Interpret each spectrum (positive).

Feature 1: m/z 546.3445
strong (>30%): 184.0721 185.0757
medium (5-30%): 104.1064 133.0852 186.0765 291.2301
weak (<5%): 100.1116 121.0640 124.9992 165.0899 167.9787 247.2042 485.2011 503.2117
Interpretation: Low-mass fragments fit 133.0852 C6H13O3+, 104.1064 C5H14NO+. Eluted at 12.9 min.

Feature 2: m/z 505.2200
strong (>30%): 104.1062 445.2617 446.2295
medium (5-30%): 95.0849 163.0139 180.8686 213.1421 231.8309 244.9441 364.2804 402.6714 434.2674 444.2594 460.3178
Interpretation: Low-mass fragments fit 104.1062 C5H14NO+, 95.0849 C7H11+. Possible markers: 104.1062 (choline). Eluted at 13.9 min.

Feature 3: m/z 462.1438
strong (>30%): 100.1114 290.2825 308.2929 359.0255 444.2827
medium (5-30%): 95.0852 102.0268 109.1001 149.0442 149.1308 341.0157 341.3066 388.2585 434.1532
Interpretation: Low-mass fragments fit 109.1001 C8H13+, 100.1114 C6H14N+, 95.0852 C7H11+. Eluted at 15.7 min.

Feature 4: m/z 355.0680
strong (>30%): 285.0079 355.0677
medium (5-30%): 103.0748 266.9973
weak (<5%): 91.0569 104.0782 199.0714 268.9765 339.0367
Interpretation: Reads as siloxane background ion. Eluted at 10.9 min.

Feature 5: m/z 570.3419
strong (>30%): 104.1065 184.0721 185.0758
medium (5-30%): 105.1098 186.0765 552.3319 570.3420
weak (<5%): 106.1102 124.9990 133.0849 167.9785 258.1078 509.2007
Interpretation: Tentatively the lipid LPC 22:6 (C30H50NO7P, [M+H]+). The selected precursor is its M+2 isotope peak. Eluted at 12.7 min.

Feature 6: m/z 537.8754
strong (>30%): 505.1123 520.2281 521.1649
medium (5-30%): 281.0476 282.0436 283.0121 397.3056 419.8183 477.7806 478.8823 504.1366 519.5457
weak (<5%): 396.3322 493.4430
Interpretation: Reads as inorganic or metal-containing ion. This scan alone may not settle the call. Eluted at 15.4 min.

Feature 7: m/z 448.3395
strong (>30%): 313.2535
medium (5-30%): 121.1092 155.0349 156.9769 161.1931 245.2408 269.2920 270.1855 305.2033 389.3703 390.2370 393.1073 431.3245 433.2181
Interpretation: Ion formula probably C27H46NO4+. Eluted at 14.0 min.

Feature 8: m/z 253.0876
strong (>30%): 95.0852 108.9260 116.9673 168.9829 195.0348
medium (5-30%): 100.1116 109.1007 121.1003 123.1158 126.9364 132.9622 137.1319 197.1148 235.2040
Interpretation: Low-mass fragments fit 123.1158 C9H15+, 121.1003 C9H13+, 109.1007 C8H13+, 95.0852 C7H11+. Eluted at 13.3 min.

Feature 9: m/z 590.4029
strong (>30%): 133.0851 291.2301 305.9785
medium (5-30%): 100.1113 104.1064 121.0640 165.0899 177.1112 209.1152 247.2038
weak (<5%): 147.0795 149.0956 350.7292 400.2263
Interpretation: Low-mass fragments fit 133.0851 C6H13O3+, 121.0640 C8H9O+, 104.1064 C5H14NO+, 100.1113 C6H14N+. Possible markers: 133.0851 (polyethylene glycol unit). Eluted at 10.5 min.

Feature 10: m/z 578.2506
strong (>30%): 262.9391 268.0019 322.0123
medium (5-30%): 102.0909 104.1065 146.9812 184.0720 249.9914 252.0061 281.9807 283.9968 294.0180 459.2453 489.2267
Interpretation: Low-mass fragments fit 104.1065 C5H14NO+, 102.0909 C5H12NO+. Possible markers: 104.1065 (choline). Eluted at 15.1 min.

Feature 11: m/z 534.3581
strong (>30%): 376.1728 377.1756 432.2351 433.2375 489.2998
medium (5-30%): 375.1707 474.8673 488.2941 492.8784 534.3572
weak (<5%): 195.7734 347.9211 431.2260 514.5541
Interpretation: Mass differences fit C2H7N to 489.2998. Formula candidates: C31H52NO4S+ 0.11. Eluted at 8.7 min.

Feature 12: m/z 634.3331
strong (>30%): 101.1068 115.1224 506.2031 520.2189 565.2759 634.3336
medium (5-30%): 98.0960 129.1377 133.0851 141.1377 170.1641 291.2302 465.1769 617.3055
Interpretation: Low-mass fragments fit 170.1641 C9H20N3+, 141.1377 C8H17N2+, 133.0851 C6H13O3+, 129.1377 C7H17N2+, 115.1224 C6H15N2+, 101.1068 C5H13N2+, 98.0960 C6H12N+. Possible markers: 133.0851 (polyethylene glycol unit). Formula candidates: C29H52N3O10S+ 0.13. Eluted at 9.1 min.

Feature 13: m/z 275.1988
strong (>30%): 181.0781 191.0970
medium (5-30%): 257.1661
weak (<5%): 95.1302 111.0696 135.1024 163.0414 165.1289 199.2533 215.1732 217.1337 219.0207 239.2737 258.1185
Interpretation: Composition C18H27O2+; not identified further. This scan alone may not settle the call. Much of the strong signal is not assigned to this ion. Eluted at 11.8 min.

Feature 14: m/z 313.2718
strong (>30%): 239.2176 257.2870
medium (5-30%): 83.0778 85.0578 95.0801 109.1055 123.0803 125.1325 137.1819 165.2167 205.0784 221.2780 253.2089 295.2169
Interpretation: Ion formula probably C19H37O3+. Much of the strong signal is not assigned to this ion. Eluted at 11.8 min.

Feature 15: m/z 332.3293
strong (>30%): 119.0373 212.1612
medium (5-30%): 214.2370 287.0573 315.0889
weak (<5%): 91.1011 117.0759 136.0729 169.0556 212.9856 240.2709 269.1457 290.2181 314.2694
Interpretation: Composition C23H42N+; not identified further. This scan alone may not settle the call. Much of the strong signal is not assigned to this ion. Eluted at 14.6 min.

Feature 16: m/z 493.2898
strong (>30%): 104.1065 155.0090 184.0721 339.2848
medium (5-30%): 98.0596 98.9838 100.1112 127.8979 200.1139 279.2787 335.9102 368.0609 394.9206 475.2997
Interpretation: Low-mass fragments fit 104.1065 C5H14NO+, 100.1112 C6H14N+, 98.0596 C5H8NO+. Possible markers: 104.1065 (choline). Eluted at 11.5 min.

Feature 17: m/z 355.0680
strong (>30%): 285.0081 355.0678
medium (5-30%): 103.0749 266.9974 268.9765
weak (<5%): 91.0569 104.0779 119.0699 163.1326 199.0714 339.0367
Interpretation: Reads as siloxane background ion. Eluted at 14.1 min.

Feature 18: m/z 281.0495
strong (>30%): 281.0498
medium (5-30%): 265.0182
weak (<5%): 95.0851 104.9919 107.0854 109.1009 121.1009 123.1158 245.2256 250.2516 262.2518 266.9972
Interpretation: Low-mass fragments fit 107.0854 C8H11+. Eluted at 14.1 min.

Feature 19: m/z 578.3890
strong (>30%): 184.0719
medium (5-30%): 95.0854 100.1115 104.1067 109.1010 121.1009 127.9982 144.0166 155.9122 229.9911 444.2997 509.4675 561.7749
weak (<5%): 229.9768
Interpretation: Low-mass fragments fit 121.1009 C9H13+, 109.1010 C8H13+, 104.1067 C5H14NO+, 100.1115 C6H14N+, 95.0854 C7H11+. Eluted at 13.9 min.

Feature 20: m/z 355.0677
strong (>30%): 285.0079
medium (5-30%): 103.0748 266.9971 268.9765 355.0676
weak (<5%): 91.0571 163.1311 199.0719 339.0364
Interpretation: Reads as siloxane background ion. Eluted at 9.6 min.

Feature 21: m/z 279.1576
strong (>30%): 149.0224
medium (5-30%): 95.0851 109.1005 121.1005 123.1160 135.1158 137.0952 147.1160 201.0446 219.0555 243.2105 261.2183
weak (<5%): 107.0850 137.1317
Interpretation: C16H23O4+; most likely C16H22O4 as [M+H]+. No structure assigned. Class: Benzene and substituted derivatives. Eluted at 11.1 min.
Candidates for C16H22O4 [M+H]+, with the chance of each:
Dibutyl phthalate, CCCCOC(=O)c1ccccc1C(=O)OCCCC, p=0.30
Diisobutyl phthalate, CC(C)COC(=O)c1ccccc1C(=O)OCC(C)C, p=0.07
something else, p=0.63
Fragment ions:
149.0224: C8H5O3+ (C8H18O lost)
147.1160: C11H15+ (C5H8O4 lost)
137.1317: C10H17+ (C6H6O4 lost)
137.0952: C9H13O+ (C7H10O3 lost)
135.1158: C10H15+ (C6H8O4 lost)
123.1160: C9H15+ (C7H8O4 lost)
121.1005: C9H13+ (C7H10O4 lost)
109.1005: C8H13+ (C8H10O4 lost)
107.0850: C8H11+ (C8H12O4 lost)
95.0851: C7H11+ (C9H12O4 lost)

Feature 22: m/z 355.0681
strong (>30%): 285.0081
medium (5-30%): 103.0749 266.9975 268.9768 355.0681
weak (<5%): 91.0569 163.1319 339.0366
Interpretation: Reads as siloxane background ion. Eluted at 13.0 min.

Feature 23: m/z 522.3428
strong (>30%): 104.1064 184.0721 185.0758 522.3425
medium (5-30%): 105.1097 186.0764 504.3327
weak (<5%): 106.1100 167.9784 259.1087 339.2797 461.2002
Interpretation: Likely the lipid LPC 18:2 (C26H50NO7P, [M+H]+). The selected precursor is its M+2 isotope peak. Eluted at 13.6 min.

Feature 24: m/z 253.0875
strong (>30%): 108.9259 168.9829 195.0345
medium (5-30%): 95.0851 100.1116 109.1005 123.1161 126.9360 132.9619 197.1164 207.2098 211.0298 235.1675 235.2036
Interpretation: Low-mass fragments fit 123.1161 C9H15+, 109.1005 C8H13+, 95.0851 C7H11+. Eluted at 15.3 min.

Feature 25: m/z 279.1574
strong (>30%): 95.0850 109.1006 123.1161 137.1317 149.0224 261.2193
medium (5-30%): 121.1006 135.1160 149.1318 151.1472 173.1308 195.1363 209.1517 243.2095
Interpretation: C16H23O4+; most likely C16H22O4 as [M+H]+. No structure assigned. Eluted at 9.6 min.
Candidates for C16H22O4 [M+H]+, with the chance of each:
Dibutyl phthalate, CCCCOC(=O)c1ccccc1C(=O)OCCCC, p=0.30
Diisobutyl phthalate, CC(C)COC(=O)c1ccccc1C(=O)OCC(C)C, p=0.10
MEHP, CCCCC(CC)COC(=O)c1ccccc1C(=O)O, p=0.04
something else, p=0.56
Fragment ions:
209.1517: C13H21O2+ (C3H2O2 lost)
195.1363: C12H19O2+ (C4H4O2 lost)
173.1308: C13H17+ (C3H6O4 lost)
151.1472: C11H19+ (C5H4O4 lost)
149.1318: C11H17+ (C5H6O4 lost)
149.0224: C8H5O3+ (C8H18O lost)
137.1317: C10H17+ (C6H6O4 lost)
135.1160: C10H15+ (C6H8O4 lost)
123.1161: C9H15+ (C7H8O4 lost)
121.1006: C9H13+ (C7H10O4 lost)
109.1006: C8H13+ (C8H10O4 lost)
95.0850: C7H11+ (C9H12O4 lost)

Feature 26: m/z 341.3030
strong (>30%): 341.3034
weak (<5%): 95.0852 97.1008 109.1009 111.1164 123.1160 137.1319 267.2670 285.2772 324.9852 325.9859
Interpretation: Composition C21H41O3+; not identified further. Class: Glycerolipids. Eluted at 14.6 min.
Fragment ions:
341.3034: precursor
285.2772: C18H37O2+ (C3H4O lost)
267.2670: C18H35O+ (C3H6O2 lost)
137.1319: C10H17+
123.1160: C9H15+
111.1164: C8H15+
109.1009: C8H13+
97.1008: C7H13+
95.0852: C7H11+

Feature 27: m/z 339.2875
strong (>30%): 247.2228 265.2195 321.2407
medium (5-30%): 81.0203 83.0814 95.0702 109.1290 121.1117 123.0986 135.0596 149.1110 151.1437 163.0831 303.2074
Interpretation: Composition C21H39O3+; not identified further. This scan alone may not settle the call. Much of the strong signal is not assigned to this ion. Eluted at 12.8 min.

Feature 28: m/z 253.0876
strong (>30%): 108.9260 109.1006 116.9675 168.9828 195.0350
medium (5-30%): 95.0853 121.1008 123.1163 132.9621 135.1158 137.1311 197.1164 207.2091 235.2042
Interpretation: Low-mass fragments fit 135.1158 C10H15+, 123.1163 C9H15+, 121.1008 C9H13+, 109.1006 C8H13+, 95.0853 C7H11+. Eluted at 11.1 min.

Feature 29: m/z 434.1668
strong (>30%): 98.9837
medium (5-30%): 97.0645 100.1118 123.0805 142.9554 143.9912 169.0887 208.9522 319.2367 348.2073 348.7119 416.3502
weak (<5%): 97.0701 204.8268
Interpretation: Low-mass fragments fit 123.0805 C8H11O+, 100.1118 C6H14N+, 97.0645 C6H9O+. Eluted at 14.0 min.

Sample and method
Source: Mus musculus
MS platform: LTQ Orbitrap Velos Pro
Sample metadata: method: lipidomics LC-MS/MS positive mode, LTQ Orbitrap Velos Pro; time: 7 days; material: lung
Title: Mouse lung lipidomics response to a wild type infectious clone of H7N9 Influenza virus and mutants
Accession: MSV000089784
